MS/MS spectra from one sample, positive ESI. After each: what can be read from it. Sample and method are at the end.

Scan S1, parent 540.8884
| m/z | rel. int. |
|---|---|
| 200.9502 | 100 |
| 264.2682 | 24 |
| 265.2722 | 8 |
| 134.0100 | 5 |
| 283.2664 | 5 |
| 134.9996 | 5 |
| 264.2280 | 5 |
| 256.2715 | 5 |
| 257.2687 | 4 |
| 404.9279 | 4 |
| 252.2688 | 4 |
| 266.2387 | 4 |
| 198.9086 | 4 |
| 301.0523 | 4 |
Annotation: Likely inorganic or metal-containing ion. This scan alone may not settle the call. Eluted at 570 s.

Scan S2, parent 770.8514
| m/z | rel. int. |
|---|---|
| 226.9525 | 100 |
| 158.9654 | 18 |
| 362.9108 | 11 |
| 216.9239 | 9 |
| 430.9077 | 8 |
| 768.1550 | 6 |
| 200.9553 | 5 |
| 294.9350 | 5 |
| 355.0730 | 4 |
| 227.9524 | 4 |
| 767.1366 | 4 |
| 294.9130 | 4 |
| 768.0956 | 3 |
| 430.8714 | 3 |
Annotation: Reads as salt cluster ion (C11H7O18F6Na10+). Eluted at 574 s.

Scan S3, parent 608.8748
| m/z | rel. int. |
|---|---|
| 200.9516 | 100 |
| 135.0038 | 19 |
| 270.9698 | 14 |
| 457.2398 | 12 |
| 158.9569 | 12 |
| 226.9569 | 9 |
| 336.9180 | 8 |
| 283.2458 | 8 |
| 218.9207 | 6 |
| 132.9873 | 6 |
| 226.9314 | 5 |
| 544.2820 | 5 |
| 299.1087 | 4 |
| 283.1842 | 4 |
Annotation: Likely inorganic or metal-containing ion. Eluted at 569 s.

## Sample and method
Source given for the study: animalia
MS platform: maXis
Preparation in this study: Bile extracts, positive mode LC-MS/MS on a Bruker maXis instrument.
Method: positive mode LC-MS/MS, maXis
Material: bile
Title: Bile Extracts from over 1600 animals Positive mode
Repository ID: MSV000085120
